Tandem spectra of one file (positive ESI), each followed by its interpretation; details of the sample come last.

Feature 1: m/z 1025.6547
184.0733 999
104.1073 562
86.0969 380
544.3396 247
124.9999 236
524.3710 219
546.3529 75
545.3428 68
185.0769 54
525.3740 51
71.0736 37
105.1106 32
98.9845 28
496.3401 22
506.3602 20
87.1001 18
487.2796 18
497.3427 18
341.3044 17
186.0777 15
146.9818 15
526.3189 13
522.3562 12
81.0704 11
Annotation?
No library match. No confident formula. By mass alone: 104.1073 C5H14NO+, 86.0969 C5H12N+. Often a marker: 104.1073 (choline); isomers are possible. Retention time: 3.0 min.

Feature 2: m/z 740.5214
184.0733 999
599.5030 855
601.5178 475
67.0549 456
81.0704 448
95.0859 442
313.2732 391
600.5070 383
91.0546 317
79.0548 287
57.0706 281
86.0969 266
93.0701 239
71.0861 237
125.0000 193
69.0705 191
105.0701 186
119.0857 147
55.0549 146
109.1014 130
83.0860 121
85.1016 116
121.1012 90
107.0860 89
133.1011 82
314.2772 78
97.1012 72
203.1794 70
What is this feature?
Best ion formula, uncertain: C41H75NO8P+. Likely class: Glycerophospholipids. Estimated probability 0.89. Retention time: 5.5 min.
Peaks:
55.0549: C4H7+
57.0706: C4H9+
67.0549: C5H7+
69.0705: C5H9+
71.0861: C5H11+
79.0548: C6H7+
81.0704: C6H9+
83.0860: C6H11+
85.1016: C6H13+
86.0969: C5H12N+
91.0546: C7H7+
93.0701: C7H9+
95.0859: C7H11+
97.1012: C7H13+
105.0701: C8H9+
107.0860: C8H11+
109.1014: C8H13+
119.0857: C9H11+
121.1012: C9H13+
125.0000: C2H6O4P+
133.1011: C10H13+
184.0733: C5H15NO4P+
203.1794: C15H23+
599.5030: C39H67O4+

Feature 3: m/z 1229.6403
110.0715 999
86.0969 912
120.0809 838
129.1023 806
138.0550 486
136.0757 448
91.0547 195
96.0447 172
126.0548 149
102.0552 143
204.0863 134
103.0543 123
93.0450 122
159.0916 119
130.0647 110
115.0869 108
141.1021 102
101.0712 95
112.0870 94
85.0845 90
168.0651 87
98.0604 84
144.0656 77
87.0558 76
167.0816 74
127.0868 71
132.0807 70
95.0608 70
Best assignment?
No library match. No confident formula. By mass alone: 159.0916 C10H11N2+, 144.0656 C6H10NO3+, 132.0807 C9H10N+, 127.0868 C6H11N2O+, 120.0809 C8H10N+, 115.0869 C5H11N2O+, 112.0870 C5H10N3+, 110.0715 C5H8N3+, 103.0543 C8H7+, 102.0552 C4H8NO2+, 101.0712 C4H9N2O+, 98.0604 C5H8NO+, 96.0447 C5H6NO+, 95.0608 C5H7N2+, 93.0450 C5H5N2+, 91.0547 C7H7+, 87.0558 C3H7N2O+, 86.0969 C5H12N+. Often a marker: 120.0809 (phenylalanine immonium), 110.0715 (histidine immonium), 91.0547 (benzyl or tropylium); isomers are possible. Retention time: 6.0 min.

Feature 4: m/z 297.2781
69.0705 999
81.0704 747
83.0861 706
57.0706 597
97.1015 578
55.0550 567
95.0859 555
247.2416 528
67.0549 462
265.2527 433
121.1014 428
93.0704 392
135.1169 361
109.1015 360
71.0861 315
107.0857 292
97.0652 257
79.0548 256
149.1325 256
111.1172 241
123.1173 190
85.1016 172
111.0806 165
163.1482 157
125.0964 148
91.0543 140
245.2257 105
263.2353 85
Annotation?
A weak lead: FA 18:1 methyl ester, C19H36O2, [M+H]+. Estimated probability 0.65. Retention time: 3.6 min.
Peaks:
55.0550: C4H7+
57.0706: C4H9+
67.0549: C5H7+
69.0705: C5H9+
71.0861: C5H11+
79.0548: C6H7+
81.0704: C6H9+
83.0861: C6H11+
85.1016: C6H13+
91.0543: C7H7+
93.0704: C7H9+
95.0859: C7H11+
97.0652: C6H9O+
97.1015: C7H13+
107.0857: C8H11+
109.1015: C8H13+
111.0806: C7H11O+
111.1172: C8H15+
121.1014: C9H13+
123.1173: C9H15+
125.0964: C8H13O+
135.1169: C10H15+
149.1325: C11H17+
163.1482: C12H19+
265.2527: C18H33O+ (loss of CH4O)

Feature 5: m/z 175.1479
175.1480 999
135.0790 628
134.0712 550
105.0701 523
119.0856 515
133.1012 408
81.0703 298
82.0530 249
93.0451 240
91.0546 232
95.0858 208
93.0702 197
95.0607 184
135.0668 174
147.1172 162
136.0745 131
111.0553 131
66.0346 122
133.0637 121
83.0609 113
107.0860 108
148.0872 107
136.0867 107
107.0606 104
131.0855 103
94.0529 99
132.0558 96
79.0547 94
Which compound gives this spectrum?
Best ion formula, uncertain: C13H19+. Possibly formed in the source. Retention time: 3.8 min.

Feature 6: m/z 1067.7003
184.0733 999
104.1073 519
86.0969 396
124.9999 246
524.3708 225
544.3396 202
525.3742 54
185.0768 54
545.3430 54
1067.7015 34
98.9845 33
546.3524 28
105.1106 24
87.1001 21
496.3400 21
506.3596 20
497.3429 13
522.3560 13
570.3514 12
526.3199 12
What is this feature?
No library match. No confident formula. By mass alone: 104.1073 C5H14NO+, 86.0969 C5H12N+. Often a marker: 104.1073 (choline); isomers are possible. Retention time: 3.0 min.

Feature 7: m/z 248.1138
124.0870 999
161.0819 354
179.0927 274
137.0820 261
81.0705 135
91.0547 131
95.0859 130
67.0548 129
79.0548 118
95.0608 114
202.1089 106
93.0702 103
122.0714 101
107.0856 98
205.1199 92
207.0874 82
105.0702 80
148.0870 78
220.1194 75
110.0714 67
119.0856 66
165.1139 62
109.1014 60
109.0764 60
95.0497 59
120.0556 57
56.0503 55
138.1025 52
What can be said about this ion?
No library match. No confident formula. Mass differences fit CH2O2 to 202.1089. By mass alone: 165.1139 C8H13N4+, 148.0870 C8H10N3+, 138.1025 C7H12N3+, 124.0870 C6H10N3+, 122.0714 C6H8N3+, 120.0556 C6H6N3+, 110.0714 C5H8N3+, 109.0764 C6H9N2+, 95.0608 C5H7N2+, 95.0497 C6H7O+, 81.0705 C6H9+, 79.0548 C6H7+, 67.0548 C5H7+, 56.0503 C3H6N+. Retention time: 5.2 min.

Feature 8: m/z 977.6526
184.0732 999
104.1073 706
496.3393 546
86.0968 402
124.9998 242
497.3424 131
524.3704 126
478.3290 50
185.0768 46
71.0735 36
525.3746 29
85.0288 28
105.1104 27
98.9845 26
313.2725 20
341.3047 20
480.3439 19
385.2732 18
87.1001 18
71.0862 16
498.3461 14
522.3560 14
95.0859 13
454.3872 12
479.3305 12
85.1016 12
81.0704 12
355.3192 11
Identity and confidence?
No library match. No confident formula. By mass alone: 104.1073 C5H14NO+, 86.0968 C5H12N+. Often a marker: 104.1073 (choline); isomers are possible. Retention time: 3.0 min.

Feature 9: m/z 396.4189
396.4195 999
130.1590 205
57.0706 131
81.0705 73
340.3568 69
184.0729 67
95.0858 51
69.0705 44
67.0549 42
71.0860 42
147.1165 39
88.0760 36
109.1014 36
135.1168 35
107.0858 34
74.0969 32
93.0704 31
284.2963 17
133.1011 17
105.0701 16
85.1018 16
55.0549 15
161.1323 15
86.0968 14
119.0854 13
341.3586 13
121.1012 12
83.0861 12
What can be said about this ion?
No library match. Formula candidates: C26H54NO+ (score 0.79, explains 83%). The first would be C26H53NO as [M+H]+. If C26H54NO+: main product ions: 284.2963 C18H38NO+, 135.1168 C10H15+, 130.1590 C8H20N+, 121.1012 C9H13+, 109.1014 C8H13+, 107.0858 C8H11+, 95.0858 C7H11+, 93.0704 C7H9+, 88.0760 C4H10NO+, 86.0968 C5H12N+, 85.1018 C6H13+, 83.0861 C6H11+, 81.0705 C6H9+, 74.0969 C4H12N+, 71.0860 C5H11+, 69.0705 C5H9+, 67.0549 C5H7+, 57.0706 C4H9+, 55.0549 C4H7+. Mass differences fit C4H8 to 340.3568. Retention time: 4.0 min.

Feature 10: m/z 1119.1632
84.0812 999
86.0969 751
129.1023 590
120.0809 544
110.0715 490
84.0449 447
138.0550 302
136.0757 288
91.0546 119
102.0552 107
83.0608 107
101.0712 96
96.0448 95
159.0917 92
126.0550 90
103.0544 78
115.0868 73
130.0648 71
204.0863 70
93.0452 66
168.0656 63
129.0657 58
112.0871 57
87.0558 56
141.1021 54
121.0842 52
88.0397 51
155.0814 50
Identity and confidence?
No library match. No confident formula. By mass alone: 159.0917 C10H11N2+, 130.0648 C9H8N+, 129.0657 C5H9N2O2+, 120.0809 C8H10N+, 115.0868 C5H11N2O+, 112.0871 C5H10N3+, 110.0715 C5H8N3+, 103.0544 C8H7+, 102.0552 C4H8NO2+, 101.0712 C4H9N2O+, 96.0448 C5H6NO+, 93.0452 C5H5N2+, 91.0546 C7H7+, 88.0397 C3H6NO2+, 87.0558 C3H7N2O+, 86.0969 C5H12N+, 84.0812 C5H10N+, 84.0449 C4H6NO+, 83.0608 C4H7N2+. Often a marker: 120.0809 (phenylalanine immonium), 110.0715 (histidine immonium), 86.0969 (leucine or isoleucine immonium); isomers are possible. Retention time: 6.0 min.

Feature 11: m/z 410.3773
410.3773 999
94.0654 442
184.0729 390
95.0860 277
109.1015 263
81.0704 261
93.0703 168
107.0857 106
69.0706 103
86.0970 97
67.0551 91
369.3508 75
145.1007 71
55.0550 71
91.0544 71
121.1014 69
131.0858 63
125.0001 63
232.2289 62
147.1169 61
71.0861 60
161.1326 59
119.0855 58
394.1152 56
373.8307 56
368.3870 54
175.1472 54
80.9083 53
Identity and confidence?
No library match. No confident formula. By mass alone: 161.1326 C12H17+, 147.1169 C11H15+, 131.0858 C10H11+, 121.1014 C9H13+, 119.0855 C9H11+, 109.1015 C8H13+, 107.0857 C8H11+, 95.0860 C7H11+, 94.0654 C6H8N+, 93.0703 C7H9+, 91.0544 C7H7+, 86.0970 C5H12N+, 81.0704 C6H9+, 71.0861 C5H11+, 69.0706 C5H9+, 67.0551 C5H7+, 55.0550 C4H7+. Often a marker: 91.0544 (benzyl or tropylium); isomers are possible. Retention time: 3.8 min.

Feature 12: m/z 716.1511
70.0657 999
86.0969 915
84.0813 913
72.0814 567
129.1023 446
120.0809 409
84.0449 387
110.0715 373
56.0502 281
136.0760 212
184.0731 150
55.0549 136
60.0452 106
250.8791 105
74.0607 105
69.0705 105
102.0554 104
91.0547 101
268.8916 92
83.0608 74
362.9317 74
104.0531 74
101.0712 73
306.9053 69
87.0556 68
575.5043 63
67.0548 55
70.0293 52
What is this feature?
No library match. No confident formula. By mass alone: 136.0760 C8H10NO+, 129.1023 C6H13N2O+, 120.0809 C8H10N+, 110.0715 C5H8N3+, 102.0554 C4H8NO2+, 101.0712 C4H9N2O+, 91.0547 C7H7+, 87.0556 C3H7N2O+, 86.0969 C5H12N+, 84.0813 C5H10N+, 84.0449 C4H6NO+, 83.0608 C4H7N2+, 74.0607 C3H8NO+, 72.0814 C4H10N+, 70.0657 C4H8N+, 70.0293 C3H4NO+, 69.0705 C5H9+, 67.0548 C5H7+, 60.0452 C2H6NO+, 56.0502 C3H6N+, 55.0549 C4H7+. Often a marker: 136.0760 (tyrosine immonium), 120.0809 (phenylalanine immonium), 110.0715 (histidine immonium); isomers are possible. Retention time: 6.0 min.

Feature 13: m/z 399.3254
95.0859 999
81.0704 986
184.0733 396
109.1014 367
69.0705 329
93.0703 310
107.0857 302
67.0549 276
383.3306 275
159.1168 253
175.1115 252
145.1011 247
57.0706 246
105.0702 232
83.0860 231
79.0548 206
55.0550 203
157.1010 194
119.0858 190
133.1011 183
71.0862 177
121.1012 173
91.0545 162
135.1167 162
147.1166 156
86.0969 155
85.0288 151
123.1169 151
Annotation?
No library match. No confident formula. By mass alone: 159.1168 C12H15+, 157.1010 C12H13+, 147.1166 C11H15+, 145.1011 C11H13+, 135.1167 C10H15+, 133.1011 C10H13+, 123.1169 C9H15+, 121.1012 C9H13+, 119.0858 C9H11+, 109.1014 C8H13+, 107.0857 C8H11+, 105.0702 C8H9+, 95.0859 C7H11+, 93.0703 C7H9+, 91.0545 C7H7+, 86.0969 C5H12N+, 85.0288 C4H5O2+, 83.0860 C6H11+, 81.0704 C6H9+, 79.0548 C6H7+, 71.0862 C5H11+, 69.0705 C5H9+, 67.0549 C5H7+, 57.0706 C4H9+, 55.0550 C4H7+. Often a marker: 91.0545 (benzyl or tropylium); isomers are possible. Retention time: 3.5 min.

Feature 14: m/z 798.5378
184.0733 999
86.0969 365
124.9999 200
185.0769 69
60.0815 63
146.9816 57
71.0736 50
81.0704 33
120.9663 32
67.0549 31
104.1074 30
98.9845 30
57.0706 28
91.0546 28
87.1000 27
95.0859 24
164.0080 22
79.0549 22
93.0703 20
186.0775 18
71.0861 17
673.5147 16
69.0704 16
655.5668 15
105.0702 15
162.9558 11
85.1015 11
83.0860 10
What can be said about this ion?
Best ion formula, uncertain: C45H78NNaO7P+. Likely class: Glycerophospholipids. This ion alone may not settle the call. Estimated probability 0.89. Retention time: 5.6 min.
Peaks:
60.0815: C3H10N+
86.0969: C5H12N+
146.9816: C2H5NaO4P+

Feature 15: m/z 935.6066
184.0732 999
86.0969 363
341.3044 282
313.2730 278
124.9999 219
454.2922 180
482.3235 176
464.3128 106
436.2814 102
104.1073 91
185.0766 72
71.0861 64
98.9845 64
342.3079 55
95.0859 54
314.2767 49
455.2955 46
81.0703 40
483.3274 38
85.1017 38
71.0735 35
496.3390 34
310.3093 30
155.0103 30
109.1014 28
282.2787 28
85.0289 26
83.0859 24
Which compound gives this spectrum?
A weak lead: LPE 17:0, C22H46NO7P, [2M+H]+. This ion alone may not settle the call. Estimated probability 0.69. Retention time: 3.0 min.
Peaks:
71.0861: C5H11+
86.0969: C5H12N+
95.0859: C7H11+
98.9845: H4O4P+
104.1073: C5H14NO+
124.9999: C2H6O4P+
184.0732: C5H15NO4P+
436.2814: C25H40O6+•
464.3128: C27H44O6+•

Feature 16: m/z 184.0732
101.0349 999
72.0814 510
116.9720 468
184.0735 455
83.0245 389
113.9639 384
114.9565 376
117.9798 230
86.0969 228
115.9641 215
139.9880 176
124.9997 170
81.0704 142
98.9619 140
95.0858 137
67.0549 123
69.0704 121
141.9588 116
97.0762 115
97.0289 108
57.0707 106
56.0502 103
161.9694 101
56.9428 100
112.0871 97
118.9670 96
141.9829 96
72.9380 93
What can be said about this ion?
Composition C5H15NO4P+; not identified further. Possibly formed in the source. Retention time: 4.8 min.

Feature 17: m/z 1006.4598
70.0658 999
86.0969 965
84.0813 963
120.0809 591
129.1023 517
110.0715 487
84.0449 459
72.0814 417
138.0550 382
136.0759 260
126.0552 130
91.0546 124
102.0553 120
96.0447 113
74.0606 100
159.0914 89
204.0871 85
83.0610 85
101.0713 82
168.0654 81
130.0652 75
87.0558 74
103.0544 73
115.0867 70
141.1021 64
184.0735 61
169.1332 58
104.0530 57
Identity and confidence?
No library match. No confident formula. By mass alone: 159.0914 C10H11N2+, 136.0759 C8H10NO+, 130.0652 C9H8N+, 129.1023 C6H13N2O+, 126.0552 C6H8NO2+, 120.0809 C8H10N+, 115.0867 C5H11N2O+, 110.0715 C5H8N3+, 103.0544 C8H7+, 102.0553 C4H8NO2+, 101.0713 C4H9N2O+, 96.0447 C5H6NO+, 91.0546 C7H7+, 87.0558 C3H7N2O+, 86.0969 C5H12N+, 84.0813 C5H10N+, 84.0449 C4H6NO+, 83.0610 C4H7N2+, 74.0606 C3H8NO+, 72.0814 C4H10N+, 70.0658 C4H8N+. Often a marker: 136.0759 (tyrosine immonium), 120.0809 (phenylalanine immonium), 110.0715 (histidine immonium); isomers are possible. Retention time: 5.9 min.

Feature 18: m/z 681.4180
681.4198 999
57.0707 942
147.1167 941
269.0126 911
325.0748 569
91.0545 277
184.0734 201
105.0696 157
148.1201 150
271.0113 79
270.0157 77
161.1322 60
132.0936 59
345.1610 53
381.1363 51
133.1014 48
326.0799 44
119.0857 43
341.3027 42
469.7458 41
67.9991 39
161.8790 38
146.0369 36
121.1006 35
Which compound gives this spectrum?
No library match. No confident formula. By mass alone: 147.1167 C11H15+, 133.1014 C10H13+, 105.0696 C8H9+, 91.0545 C7H7+, 57.0707 C4H9+. Often a marker: 91.0545 (benzyl or tropylium); isomers are possible. Retention time: 5.5 min.

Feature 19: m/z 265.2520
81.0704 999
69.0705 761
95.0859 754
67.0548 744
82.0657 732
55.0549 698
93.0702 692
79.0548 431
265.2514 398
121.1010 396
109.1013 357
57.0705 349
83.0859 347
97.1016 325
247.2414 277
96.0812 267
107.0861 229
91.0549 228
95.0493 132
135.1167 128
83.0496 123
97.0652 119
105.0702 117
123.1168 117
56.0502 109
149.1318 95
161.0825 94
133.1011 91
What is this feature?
C18H33O+; most likely C18H34O2 as [M+H-H2O]+. No structure assigned. Likely class: Fatty Acyls. Estimated probability 0.89. Retention time: 5.4 min.
Peaks:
55.0549: C4H7+
57.0705: C4H9+
67.0548: C5H7+
69.0705: C5H9+
79.0548: C6H7+
81.0704: C6H9+
83.0496: C5H7O+
83.0859: C6H11+
91.0549: C7H7+
93.0702: C7H9+
95.0493: C6H7O+
95.0859: C7H11+
97.0652: C6H9O+
97.1016: C7H13+
105.0702: C8H9+
107.0861: C8H11+
109.1013: C8H13+
121.1010: C9H13+
123.1168: C9H15+
133.1011: C10H13+
135.1167: C10H15+
265.2514: precursor

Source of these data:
Source: Mus musculus
Instrument: Q Exactive
Latitude and longitude as deposited: 35.19 N, 97.44 W
Extract: methanol-water (1:1)
Material: heart slices
Method: C8 column, positive mode, Q Exactive
Project: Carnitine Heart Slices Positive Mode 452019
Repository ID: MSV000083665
